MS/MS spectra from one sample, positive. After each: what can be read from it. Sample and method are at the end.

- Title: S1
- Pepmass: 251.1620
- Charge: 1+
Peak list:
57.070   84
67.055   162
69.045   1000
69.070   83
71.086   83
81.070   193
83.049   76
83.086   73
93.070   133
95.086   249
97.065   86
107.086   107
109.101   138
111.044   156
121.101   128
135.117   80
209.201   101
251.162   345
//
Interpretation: Low-mass fragments fit 135.117 C10H15+, 109.101 C8H13+, 97.065 C6H9O+, 95.086 C7H11+, 83.086 C6H11+, 83.049 C5H7O+, 81.070 C6H9+, 71.086 C5H11+, 69.070 C5H9+, 67.055 C5H7+, 57.070 C4H9+. Observed at 2.2 min.

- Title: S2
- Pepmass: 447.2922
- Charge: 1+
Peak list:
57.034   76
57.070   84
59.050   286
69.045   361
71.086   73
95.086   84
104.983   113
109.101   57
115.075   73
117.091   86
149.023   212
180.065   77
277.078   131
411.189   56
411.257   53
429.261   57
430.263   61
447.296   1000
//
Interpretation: Low-mass fragments fit 117.091 C6H13O2+, 115.075 C6H11O2+, 109.101 C8H13+, 95.086 C7H11+, 71.086 C5H11+, 69.045 C3H5N2+, 59.050 C3H7O+, 57.070 C4H9+, 57.034 C3H5O+. Observed at 2.2 min.

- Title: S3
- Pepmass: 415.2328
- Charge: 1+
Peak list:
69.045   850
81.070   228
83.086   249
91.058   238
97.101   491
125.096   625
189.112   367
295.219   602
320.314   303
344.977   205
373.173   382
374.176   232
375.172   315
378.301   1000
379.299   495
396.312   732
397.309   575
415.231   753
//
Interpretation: Low-mass fragments fit 125.096 C8H13O+, 97.101 C7H13+, 83.086 C6H11+, 81.070 C6H9+, 69.045 C3H5N2+. Observed at 2.2 min.

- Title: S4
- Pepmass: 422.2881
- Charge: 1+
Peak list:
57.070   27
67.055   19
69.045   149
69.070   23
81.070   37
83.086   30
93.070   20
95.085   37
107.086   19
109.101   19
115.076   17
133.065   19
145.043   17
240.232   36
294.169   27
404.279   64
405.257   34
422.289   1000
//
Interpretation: Low-mass fragments fit 115.076 C6H11O2+, 109.101 C8H13+, 107.086 C8H11+, 95.085 C7H11+, 93.070 C7H9+, 83.086 C6H11+, 81.070 C6H9+, 69.070 C5H9+, 69.045 C3H5N2+, 67.055 C5H7+, 57.070 C4H9+. Observed at 2.2 min.

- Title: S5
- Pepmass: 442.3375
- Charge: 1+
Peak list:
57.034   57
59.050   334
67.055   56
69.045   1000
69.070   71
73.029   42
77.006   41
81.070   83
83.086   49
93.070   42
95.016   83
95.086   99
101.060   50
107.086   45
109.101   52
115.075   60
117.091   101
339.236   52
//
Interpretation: Low-mass fragments fit 117.091 C6H13O2+, 115.075 C6H11O2+, 109.101 C8H13+, 95.086 C7H11+, 81.070 C6H9+, 69.070 C5H9+, 69.045 C3H5N2+, 67.055 C5H7+, 59.050 C3H7O+, 57.034 C3H5O+. Observed at 2.2 min.

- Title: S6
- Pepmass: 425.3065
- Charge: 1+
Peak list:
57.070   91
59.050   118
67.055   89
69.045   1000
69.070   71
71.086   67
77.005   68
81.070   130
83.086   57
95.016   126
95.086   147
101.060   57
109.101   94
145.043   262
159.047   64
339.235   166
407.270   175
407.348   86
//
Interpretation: Low-mass fragments fit 109.101 C8H13+, 101.060 C5H9O2+, 95.086 C7H11+, 83.086 C6H11+, 81.070 C6H9+, 71.086 C5H11+, 69.070 C5H9+, 69.045 C3H5N2+, 67.055 C5H7+, 59.050 C3H7O+, 57.070 C4H9+. Observed at 2.2 min.

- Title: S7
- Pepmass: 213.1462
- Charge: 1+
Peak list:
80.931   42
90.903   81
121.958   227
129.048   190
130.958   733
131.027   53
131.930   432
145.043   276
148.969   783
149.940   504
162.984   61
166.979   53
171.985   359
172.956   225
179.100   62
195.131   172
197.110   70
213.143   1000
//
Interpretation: Reads as inorganic or metal-containing ion. (p = 0.80). Observed at 2.3 min.

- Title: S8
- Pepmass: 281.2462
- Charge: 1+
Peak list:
57.070   399 C4H9+
67.055   257 C5H7+
69.045   1000
69.070   275 C5H9+
71.049   238
71.086   228 C5H11+
81.070   594 C6H9+
83.086   291 C6H11+ loss of C12H22O2
85.065   230 C5H9O+ loss of C13H24O
93.070   272 C7H9+ loss of C11H24O2
95.086   780 C7H11+ loss of C11H22O2
99.044   337 C5H7O2+ loss of C13H26
107.085   258 C8H11+ loss of C10H22O2
109.101   395 C8H13+ loss of C10H20O2
111.044   582 C6H7O2+ loss of C12H26
121.101   240 C9H13+ loss of C9H20O2
207.186   196
263.247   209
//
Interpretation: The ion is C18H33O2+. (p = 1.00). Observed at 2.3 min.

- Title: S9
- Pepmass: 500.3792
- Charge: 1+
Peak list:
57.034   98 C3H5O+
59.050   1000 C3H7O+
69.045   46
73.029   113 C3H5O2+
87.044   34
89.060   49 C4H9O2+ (*COC(C)CO)
99.081   32
101.096   24
115.075   72 C6H11O2+
117.091   404 C6H13O2+
157.123   26
171.015   28
175.133   154 C9H19O3+
223.218   30
233.175   45 C12H25O4+
441.235   87
459.246   62
482.364   23
//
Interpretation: [M+NH4]+ of C24H50O9, probably PPG (8), CC(O)COC(C)COC(C)COC(C)COC(C)COC(C)COC(C)COC(C)CO. (p = 0.70). Observed at 2.3 min.
Chance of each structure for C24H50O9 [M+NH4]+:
PPG (8), CC(O)COC(C)COC(C)COC(C)COC(C)COC(C)COC(C)COC(C)CO (0.70)
CC(O)COC(C)COC(C)COC(C)COCC(C)OCC(C)OCC(C)OCC(C)O (0.06)
other (0.24)

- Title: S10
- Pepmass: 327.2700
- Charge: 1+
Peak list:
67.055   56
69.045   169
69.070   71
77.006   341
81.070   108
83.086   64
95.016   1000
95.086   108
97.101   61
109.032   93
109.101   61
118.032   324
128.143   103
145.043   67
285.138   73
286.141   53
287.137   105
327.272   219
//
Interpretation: Low-mass fragments fit 109.101 C8H13+, 97.101 C7H13+, 95.086 C7H11+, 83.086 C6H11+, 81.070 C6H9+, 69.070 C5H9+, 69.045 C3H5N2+, 67.055 C5H7+. Observed at 2.3 min.

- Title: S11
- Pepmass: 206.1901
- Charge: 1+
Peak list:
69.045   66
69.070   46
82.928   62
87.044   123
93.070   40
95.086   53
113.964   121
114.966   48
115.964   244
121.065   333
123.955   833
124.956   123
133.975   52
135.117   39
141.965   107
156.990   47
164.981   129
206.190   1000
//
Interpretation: Low-mass fragments fit 95.086 C7H11+, 69.070 C5H9+. Observed at 2.3 min.

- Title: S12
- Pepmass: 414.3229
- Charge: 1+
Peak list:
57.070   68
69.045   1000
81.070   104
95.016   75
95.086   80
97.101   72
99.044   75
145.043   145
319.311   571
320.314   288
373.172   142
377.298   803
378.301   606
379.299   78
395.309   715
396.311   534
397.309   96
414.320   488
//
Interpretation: Losses from the precursor: H2O to 396.311, 2 H2O to 378.301. Low-mass fragments fit 99.044 C5H7O2+, 97.101 C7H13+, 95.086 C7H11+, 81.070 C6H9+, 69.045 C3H5N2+, 57.070 C4H9+. Observed at 2.3 min.

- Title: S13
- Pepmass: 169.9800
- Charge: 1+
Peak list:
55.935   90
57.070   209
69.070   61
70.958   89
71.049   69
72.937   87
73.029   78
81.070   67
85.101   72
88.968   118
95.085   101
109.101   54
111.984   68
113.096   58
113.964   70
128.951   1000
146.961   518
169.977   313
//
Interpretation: Unknown. Observed at 2.3 min.

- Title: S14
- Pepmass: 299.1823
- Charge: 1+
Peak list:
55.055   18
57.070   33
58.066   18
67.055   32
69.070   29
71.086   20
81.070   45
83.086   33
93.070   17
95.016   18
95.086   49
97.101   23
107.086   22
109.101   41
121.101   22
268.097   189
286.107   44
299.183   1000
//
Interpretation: Low-mass fragments fit 121.101 C9H13+, 109.101 C8H13+, 107.086 C8H11+, 97.101 C7H13+, 95.086 C7H11+, 93.070 C7H9+, 83.086 C6H11+, 81.070 C6H9+, 71.086 C5H11+, 69.070 C5H9+, 67.055 C5H7+, 58.066 C3H8N+, 57.070 C4H9+, 55.055 C4H7+. Observed at 2.3 min.

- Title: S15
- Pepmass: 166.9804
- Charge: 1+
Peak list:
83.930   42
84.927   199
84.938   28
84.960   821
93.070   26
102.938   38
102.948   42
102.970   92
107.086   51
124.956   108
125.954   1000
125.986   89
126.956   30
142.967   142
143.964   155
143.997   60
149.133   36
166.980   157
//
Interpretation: Reads as inorganic or metal-containing ion. (p = 0.80). Observed at 2.3 min.

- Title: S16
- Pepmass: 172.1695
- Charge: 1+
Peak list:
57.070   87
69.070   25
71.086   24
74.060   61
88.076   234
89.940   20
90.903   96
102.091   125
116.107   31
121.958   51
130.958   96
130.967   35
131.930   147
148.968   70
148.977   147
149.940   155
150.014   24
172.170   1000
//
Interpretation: Ion C10H22NO+, likely [M+H]+ of C10H21NO; structure open. Observed at 2.4 min.

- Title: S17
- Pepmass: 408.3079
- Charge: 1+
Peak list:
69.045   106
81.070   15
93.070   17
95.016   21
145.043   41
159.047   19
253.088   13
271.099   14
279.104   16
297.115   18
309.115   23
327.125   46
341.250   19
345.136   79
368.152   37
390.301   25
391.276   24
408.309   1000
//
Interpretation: Low-mass fragments fit 93.070 C7H9+, 81.070 C6H9+, 69.045 C3H5N2+. Observed at 2.4 min.

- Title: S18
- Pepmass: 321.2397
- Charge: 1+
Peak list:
57.070   27 C4H9+
67.055   26 C5H7+
69.045   99
69.070   26 C5H9+
71.086   29 C5H11+
81.070   49 C6H9+
89.060   30
93.070   19 C7H9+
95.086   47 C7H11+
107.086   29 C8H11+
109.101   33 C8H13+
121.101   27 C9H13+
133.101   20 C10H13+ loss of C8H21NaO3
135.117   18 C10H15+ loss of C8H19NaO3
280.188   29
299.062   19
303.195   25
321.240   1000 precursor
//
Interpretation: Tentative composition C18H34NaO3+. This spectrum alone may not be enough to confirm it. (p = 0.61). Observed at 2.4 min.
Chance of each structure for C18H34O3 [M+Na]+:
FA 18:1+1O, CCCCCCCCC1OC1CCCCCCCC(=O)O (0.23)
other (0.77)

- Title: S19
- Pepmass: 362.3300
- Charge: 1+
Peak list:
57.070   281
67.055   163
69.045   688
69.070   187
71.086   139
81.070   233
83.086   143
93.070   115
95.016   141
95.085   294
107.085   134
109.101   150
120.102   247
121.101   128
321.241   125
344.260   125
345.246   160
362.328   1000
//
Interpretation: Low-mass fragments fit 121.101 C9H13+, 120.102 C5H14NO2+, 109.101 C8H13+, 107.085 C8H11+, 95.085 C7H11+, 93.070 C7H9+, 83.086 C6H11+, 81.070 C6H9+, 71.086 C5H11+, 69.070 C5H9+, 69.045 C3H5N2+, 67.055 C5H7+, 57.070 C4H9+. Observed at 2.4 min.

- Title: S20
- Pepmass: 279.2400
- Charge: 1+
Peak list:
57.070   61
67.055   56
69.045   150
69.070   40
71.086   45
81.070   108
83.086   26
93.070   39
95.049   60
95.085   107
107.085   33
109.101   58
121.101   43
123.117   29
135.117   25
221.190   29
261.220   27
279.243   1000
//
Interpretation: Low-mass fragments fit 83.086 C6H11+, 71.086 C5H11+, 69.070 C5H9+, 69.045 C3H5N2+, 67.055 C5H7+, 57.070 C4H9+. Observed at 2.4 min.

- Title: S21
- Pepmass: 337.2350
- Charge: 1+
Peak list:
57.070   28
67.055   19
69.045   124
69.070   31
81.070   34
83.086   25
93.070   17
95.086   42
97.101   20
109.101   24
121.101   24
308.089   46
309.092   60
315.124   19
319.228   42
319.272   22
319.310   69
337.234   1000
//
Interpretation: Tentative composition C18H34NaO4+. This spectrum alone may not be enough to confirm it. Observed at 2.4 min.

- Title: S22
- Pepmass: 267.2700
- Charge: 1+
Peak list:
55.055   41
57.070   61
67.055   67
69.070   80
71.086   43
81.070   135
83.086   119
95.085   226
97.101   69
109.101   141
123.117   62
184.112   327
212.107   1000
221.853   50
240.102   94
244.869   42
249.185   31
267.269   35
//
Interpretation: Low-mass fragments fit 123.117 C9H15+, 109.101 C8H13+, 97.101 C7H13+, 95.085 C7H11+, 83.086 C6H11+, 81.070 C6H9+, 69.070 C5H9+, 67.055 C5H7+, 57.070 C4H9+. Observed at 2.4 min.

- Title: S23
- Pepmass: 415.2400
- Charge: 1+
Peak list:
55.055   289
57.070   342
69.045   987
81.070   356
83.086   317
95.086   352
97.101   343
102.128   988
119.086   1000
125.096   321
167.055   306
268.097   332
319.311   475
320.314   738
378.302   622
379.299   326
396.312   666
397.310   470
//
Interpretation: Low-mass fragments fit 125.096 C8H13O+, 119.086 C9H11+, 102.128 C6H16N+, 97.101 C7H13+, 95.086 C7H11+, 83.086 C6H11+, 81.070 C6H9+, 69.045 C3H5N2+, 57.070 C4H9+, 55.055 C4H7+. Observed at 2.4 min.

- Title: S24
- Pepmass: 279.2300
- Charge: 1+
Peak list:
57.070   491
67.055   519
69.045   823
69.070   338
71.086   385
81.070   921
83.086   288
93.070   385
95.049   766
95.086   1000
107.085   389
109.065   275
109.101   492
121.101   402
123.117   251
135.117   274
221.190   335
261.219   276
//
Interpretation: Losses from the precursor: H2O to 261.219. Low-mass fragments fit 135.117 C10H15+, 123.117 C9H15+, 121.101 C9H13+, 109.101 C8H13+, 109.065 C7H9O+, 107.085 C8H11+, 95.086 C7H11+, 95.049 C6H7O+, 93.070 C7H9+, 83.086 C6H11+, 81.070 C6H9+, 71.086 C5H11+, 69.070 C5H9+, 69.045 C3H5N2+, 67.055 C5H7+, 57.070 C4H9+. Observed at 2.4 min.

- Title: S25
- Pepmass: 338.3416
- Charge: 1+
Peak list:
55.055   387 C4H7+
57.070   689 C4H9+
67.055   415 C5H7+
69.045   681
69.070   982 C5H9+
71.086   522 C5H11+
81.070   905 C6H9+
83.086   1000 C6H11+
93.070   360 C7H9+
95.086   874 C7H11+
97.101   808 C7H13+
109.101   592 C8H13+
121.101   537 C9H13+
135.117   537 C10H15+
297.113   381
315.125   552
319.311   474
338.339   652 precursor
//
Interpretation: Likely the lipid FA 22:1 amide (C22H43NO, [M+H]+). (p = 0.82). Observed at 2.4 min.

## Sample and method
Acquired on: Q Exactive
Study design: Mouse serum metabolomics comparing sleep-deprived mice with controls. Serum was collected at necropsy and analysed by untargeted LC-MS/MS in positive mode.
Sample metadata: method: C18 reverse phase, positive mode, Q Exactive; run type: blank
Project: ONR Primary - plasma
Accession: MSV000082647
